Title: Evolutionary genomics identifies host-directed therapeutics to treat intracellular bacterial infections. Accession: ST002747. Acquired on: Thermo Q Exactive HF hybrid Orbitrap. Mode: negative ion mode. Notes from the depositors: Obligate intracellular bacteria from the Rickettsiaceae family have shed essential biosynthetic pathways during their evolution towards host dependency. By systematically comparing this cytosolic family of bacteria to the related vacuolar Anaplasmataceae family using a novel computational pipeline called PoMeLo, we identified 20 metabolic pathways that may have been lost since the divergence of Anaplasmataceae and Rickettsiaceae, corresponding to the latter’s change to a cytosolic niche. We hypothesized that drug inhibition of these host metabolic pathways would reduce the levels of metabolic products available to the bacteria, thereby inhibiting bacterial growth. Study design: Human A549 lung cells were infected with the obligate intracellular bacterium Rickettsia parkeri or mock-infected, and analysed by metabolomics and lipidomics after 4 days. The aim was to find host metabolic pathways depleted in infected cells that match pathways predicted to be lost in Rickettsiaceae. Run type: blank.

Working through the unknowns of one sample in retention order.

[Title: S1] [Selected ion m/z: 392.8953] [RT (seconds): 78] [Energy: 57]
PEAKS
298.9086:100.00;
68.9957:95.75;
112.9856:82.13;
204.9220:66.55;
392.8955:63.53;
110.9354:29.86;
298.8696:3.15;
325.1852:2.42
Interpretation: Likely inorganic or metal-containing ion.

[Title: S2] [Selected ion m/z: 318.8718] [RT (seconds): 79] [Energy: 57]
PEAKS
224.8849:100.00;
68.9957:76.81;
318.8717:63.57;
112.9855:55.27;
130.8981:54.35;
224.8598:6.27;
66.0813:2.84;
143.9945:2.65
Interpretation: Likely inorganic or metal-containing ion.

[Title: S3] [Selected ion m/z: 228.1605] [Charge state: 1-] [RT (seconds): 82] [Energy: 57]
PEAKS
228.1599:100.00 (C12H22NO3- precursor);
156.0130:47.51;
92.0508:22.72 (C6H6N-);
211.1332:17.91 (C12H19O3-);
167.1436:17.16 (C11H19O-);
93.0345:13.20 (C6H5O-);
63.9623:9.05;
108.0218:7.64 (C6H4O2-•)
Interpretation: Tentative composition C12H22NO3-.

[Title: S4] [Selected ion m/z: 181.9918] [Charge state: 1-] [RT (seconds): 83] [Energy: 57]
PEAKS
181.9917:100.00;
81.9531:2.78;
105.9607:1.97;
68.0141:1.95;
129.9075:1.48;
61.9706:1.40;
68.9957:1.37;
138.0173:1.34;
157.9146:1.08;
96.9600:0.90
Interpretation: The ion is C7H4NO3S-.

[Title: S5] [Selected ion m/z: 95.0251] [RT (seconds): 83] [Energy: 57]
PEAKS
95.0251:100.00 (C4H3N2O- precursor);
67.0301:58.40 (C3H3N2-);
68.0139:1.81
Interpretation: Ion C4H3N2O-, likely [M-H]- of C4H4N2O; structure open. A better scan would help confirm this.

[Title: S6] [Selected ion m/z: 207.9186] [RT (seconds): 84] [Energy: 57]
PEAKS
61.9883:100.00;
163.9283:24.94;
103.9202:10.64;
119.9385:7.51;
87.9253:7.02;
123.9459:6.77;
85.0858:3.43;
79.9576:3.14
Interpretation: Likely inorganic or metal-containing ion.

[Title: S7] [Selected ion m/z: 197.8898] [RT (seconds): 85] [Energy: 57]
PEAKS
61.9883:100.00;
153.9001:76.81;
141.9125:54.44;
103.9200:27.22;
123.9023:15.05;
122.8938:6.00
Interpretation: Likely inorganic or metal-containing ion.

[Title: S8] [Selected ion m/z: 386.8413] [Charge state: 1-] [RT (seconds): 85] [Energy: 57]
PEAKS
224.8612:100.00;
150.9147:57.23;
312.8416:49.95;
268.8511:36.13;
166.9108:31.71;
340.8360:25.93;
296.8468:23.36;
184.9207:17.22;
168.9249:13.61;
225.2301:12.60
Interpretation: Likely inorganic or metal-containing ion.
